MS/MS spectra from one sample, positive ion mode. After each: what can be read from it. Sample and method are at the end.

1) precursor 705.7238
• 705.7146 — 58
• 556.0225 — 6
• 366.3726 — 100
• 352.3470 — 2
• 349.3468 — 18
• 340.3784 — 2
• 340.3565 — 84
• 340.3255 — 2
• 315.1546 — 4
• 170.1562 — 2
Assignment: Tentative formulas, best first: C46H93N2O2+, score 0.49. Elutes at 329 s.

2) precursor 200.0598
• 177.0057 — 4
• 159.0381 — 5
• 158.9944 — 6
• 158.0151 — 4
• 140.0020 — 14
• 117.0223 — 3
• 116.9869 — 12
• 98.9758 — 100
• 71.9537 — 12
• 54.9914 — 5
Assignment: Reads as calcium adduct ion (CaC7H14NO3+). Estimated probability 0.58. Elutes at 309 s.

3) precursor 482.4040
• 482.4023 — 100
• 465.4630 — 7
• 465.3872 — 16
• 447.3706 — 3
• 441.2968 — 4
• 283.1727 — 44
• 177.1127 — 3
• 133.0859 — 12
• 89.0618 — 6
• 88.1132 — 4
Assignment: Best ion formula, uncertain: C25H56NO7+. This spectrum alone may not be enough to confirm it. Elutes at 477 s.

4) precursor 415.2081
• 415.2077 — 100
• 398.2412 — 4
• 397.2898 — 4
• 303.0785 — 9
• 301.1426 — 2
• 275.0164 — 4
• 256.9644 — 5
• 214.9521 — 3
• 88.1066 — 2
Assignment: Best ion formula, uncertain: C22H32NaO6+. A better scan would help confirm this. Elutes at 335 s.

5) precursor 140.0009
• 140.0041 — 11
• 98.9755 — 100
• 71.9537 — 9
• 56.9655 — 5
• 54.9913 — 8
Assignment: Reads as inorganic or metal-containing ion. Estimated probability 0.80. Elutes at 304 s.

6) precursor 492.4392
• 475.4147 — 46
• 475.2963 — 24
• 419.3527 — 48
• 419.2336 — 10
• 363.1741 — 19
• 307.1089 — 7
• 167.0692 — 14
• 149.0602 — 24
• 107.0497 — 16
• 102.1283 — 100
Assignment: Best ion formula, uncertain: C31H58NO3+. Estimated probability 0.59. Elutes at 417 s.
Peak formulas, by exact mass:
- 107.0497 C7H7O+
- 149.0602 C9H9O2+
- 419.3527 C27H47O3+ (C4H11N lost)
- 475.4147 C31H55O3+ (NH3 lost)

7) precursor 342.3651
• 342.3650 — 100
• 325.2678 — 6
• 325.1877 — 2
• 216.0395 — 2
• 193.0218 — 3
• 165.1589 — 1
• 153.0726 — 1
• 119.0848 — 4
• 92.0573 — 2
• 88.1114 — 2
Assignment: Low-mass fragments fit 119.0848 C9H11+, 88.1114 C5H14N+. Elutes at 325 s.

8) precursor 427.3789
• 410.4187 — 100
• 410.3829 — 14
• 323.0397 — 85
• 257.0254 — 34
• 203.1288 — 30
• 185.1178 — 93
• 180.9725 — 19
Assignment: Best ion formula, uncertain: C26H51O4+. Elutes at 427 s.

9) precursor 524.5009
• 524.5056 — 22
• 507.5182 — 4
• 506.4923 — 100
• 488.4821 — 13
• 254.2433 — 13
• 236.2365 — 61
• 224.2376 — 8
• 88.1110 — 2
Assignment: A weak lead: Cer 33:1;O2, C33H65NO3, [M+H]+. A better scan would help confirm this. Estimated probability 0.58. Elutes at 398 s.
Peak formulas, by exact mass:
- 224.2376 C15H30N+
- 236.2365 C16H30N+
- 488.4821 C33H62NO+ (2 H2O lost)
- 506.4923 C33H64NO2+ (H2O lost)
- 524.5056 precursor

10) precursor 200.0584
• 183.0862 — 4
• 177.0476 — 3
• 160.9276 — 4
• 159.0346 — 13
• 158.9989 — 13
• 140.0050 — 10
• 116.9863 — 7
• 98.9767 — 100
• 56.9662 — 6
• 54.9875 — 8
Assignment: Reads as calcium adduct ion (CaC7H14NO3+). Estimated probability 0.58. Elutes at 412 s.

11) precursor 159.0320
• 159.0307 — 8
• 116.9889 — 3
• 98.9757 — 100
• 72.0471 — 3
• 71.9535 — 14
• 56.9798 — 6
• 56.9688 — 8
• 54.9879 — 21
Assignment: Reads as inorganic or metal-containing ion. Estimated probability 0.80. Elutes at 488 s.

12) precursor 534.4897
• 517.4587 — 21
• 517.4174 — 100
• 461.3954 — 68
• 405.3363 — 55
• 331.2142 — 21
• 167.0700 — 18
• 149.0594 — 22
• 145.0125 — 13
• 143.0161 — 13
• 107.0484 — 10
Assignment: C34H64NO3+; most likely C34H60O3 as [M+NH4]+. No structure assigned. Elutes at 479 s.

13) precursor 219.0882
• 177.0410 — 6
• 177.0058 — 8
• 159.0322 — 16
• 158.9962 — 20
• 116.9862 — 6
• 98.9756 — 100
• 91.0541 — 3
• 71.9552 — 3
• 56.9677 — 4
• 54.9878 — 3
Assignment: Reads as metal adduct ion. Estimated probability 0.71. Elutes at 304 s.

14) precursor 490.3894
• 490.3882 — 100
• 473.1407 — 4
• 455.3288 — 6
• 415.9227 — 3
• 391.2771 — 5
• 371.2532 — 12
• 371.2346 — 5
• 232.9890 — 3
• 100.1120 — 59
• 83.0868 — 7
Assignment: C30H52NO4+; most likely C30H51NO4 as [M+H]+. No structure assigned. A better scan would help confirm this. Estimated probability 0.89. Elutes at 404 s.
Peak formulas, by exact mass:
- 100.1120 C6H14N+
- 490.3882 precursor

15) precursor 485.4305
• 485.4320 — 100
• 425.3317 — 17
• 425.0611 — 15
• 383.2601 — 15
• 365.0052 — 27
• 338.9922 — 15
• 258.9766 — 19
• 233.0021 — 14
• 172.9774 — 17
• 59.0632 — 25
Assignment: The ion is C28H57N2O4+. Another ion of the same compound would help confirm this. Elutes at 339 s.

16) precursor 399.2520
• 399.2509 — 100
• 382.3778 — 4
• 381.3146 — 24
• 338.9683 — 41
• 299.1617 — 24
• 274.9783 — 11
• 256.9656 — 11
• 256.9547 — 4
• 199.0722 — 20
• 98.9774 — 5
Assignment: The ion is C18H40O7P+. Elutes at 454 s.

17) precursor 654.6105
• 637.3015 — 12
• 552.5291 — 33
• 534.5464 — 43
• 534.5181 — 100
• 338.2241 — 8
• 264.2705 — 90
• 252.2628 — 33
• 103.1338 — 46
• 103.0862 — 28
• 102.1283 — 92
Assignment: Low-mass fragments fit 103.0862 C4H11N2O+, 102.1283 C6H16N+. Elutes at 430 s.

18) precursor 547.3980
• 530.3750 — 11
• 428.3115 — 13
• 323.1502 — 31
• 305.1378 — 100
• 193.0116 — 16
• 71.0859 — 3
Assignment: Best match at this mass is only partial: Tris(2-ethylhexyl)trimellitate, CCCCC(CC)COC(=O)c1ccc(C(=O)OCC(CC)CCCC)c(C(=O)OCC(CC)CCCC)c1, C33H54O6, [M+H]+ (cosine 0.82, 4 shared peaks). Elutes at 413 s.

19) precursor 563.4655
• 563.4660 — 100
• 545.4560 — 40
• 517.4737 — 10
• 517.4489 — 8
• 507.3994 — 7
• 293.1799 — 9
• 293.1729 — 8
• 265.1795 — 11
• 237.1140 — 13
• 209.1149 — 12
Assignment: Best ion formula, uncertain: C35H63O5+. A better scan would help confirm this. Elutes at 407 s.

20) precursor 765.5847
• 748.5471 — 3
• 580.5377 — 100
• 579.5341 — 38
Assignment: Likely the lipid SM 37:2;O2 (C42H83N2O6P, [M+Na]+). Another ion of the same compound would help confirm this. Estimated probability 0.77. Elutes at 380 s.

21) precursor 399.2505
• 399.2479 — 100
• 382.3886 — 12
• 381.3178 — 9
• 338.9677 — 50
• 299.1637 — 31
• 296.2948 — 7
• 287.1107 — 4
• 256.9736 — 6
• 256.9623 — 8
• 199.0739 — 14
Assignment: Best ion formula, uncertain: C18H40O7P+. This spectrum alone may not be enough to confirm it. Elutes at 397 s.

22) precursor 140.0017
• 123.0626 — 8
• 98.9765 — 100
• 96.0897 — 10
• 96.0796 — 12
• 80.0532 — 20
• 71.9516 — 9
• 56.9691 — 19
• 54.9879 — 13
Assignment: Reads as inorganic or metal-containing ion. Estimated probability 0.80. Elutes at 478 s.

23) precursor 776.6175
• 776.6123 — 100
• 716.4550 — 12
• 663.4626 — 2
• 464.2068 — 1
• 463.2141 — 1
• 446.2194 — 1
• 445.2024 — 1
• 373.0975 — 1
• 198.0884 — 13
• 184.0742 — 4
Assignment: A weak lead: PC 35:0, C43H86NO8P, [M+H]+. Estimated probability 0.68. Elutes at 457 s.
Peak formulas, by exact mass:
- 184.0742 C5H15NO4P+
- 198.0884 C6H17NO4P+
- 776.6123 precursor

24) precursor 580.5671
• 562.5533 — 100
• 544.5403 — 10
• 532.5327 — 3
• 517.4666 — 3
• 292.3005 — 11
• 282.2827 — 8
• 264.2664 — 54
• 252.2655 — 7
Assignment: A weak lead: Cer 37:1;O2, C37H73NO3, [M+H]+. A better scan would help confirm this. Estimated probability 0.51. Elutes at 466 s.
Peak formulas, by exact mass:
- 292.3005 C20H38N+
- 562.5533 C37H72NO2+ (H2O lost)

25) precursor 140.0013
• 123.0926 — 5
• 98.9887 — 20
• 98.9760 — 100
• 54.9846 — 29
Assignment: Reads as inorganic or metal-containing ion. Estimated probability 0.65. Elutes at 422 s.

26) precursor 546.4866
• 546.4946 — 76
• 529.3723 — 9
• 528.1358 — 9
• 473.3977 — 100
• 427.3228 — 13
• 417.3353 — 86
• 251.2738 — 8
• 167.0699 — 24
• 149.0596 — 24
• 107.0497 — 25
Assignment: Tentative formulas, best first: C35H64NO3+, score 0.77. Top candidate: [M+H]+ of C35H63NO3. Under C35H64NO3+: assigned ions: 473.3977 C31H53O3+, 417.3353 C27H45O3+, 251.2738 C18H35+, 167.0699 C9H11O3+, 149.0596 C9H9O2+, 107.0497 C7H7O+. Elutes at 471 s.

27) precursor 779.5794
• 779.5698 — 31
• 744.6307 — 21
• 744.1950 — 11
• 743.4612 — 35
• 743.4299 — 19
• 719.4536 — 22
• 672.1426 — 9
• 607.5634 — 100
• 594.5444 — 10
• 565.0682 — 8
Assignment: C42H84O10P+; most likely C42H83O10P as [M+H]+. No structure assigned. Elutes at 416 s.

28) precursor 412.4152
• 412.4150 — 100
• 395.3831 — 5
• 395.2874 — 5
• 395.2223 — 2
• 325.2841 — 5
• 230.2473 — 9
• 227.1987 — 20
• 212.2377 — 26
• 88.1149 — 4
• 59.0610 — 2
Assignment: Best ion formula, uncertain: C26H54NO2+. A better scan would help confirm this. Elutes at 350 s.

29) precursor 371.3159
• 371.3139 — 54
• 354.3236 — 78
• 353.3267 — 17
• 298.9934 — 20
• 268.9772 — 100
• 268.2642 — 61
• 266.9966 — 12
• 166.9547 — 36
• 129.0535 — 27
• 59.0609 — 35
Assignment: Best ion formula, uncertain: C22H43O4+. A better scan would help confirm this. Elutes at 425 s.

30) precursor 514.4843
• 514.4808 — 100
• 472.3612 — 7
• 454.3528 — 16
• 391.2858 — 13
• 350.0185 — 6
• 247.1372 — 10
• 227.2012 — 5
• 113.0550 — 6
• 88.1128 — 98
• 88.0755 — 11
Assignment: Tentative formulas, best first: C31H64NO4+, score 0.64. Low-mass fragments fit 88.1128 C5H14N+, 88.0755 C4H10NO+. Elutes at 339 s.

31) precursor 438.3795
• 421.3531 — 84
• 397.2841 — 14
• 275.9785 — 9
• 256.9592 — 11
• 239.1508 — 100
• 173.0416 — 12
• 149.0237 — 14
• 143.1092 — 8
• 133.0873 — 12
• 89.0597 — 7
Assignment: Precursor loses NH3 to 421.3531. Low-mass fragments fit 89.0597 C4H9O2+. Elutes at 392 s.

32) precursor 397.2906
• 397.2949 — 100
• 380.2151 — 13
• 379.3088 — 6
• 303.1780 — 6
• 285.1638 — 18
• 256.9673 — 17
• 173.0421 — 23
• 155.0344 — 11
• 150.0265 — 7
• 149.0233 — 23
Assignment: Low-mass fragments fit 155.0344 C7H7O4+. Elutes at 423 s.

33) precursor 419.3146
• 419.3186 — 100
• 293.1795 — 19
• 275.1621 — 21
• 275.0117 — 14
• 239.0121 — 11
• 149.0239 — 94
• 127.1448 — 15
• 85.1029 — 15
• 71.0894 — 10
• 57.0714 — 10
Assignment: The ion is C26H43O4+. Elutes at 484 s.

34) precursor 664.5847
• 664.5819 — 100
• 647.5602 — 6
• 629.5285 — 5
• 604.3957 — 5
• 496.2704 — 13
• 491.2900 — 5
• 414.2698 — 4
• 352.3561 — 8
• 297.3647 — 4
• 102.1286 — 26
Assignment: Precursor loses NH3 to 647.5602. Low-mass fragments fit 102.1286 C6H16N+. Elutes at 411 s.

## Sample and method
Study design: Plasma metabolomics of high and low capacity running rats fed ad libitum or calorie restricted (40%) for one year. Animals were sampled fed or fasted. The aim is to link caloric restriction effects to intrinsic oxidative capacity.
This injection: method: reversed phase LC-QTOF; material: lipid standards; run type: standard
Study: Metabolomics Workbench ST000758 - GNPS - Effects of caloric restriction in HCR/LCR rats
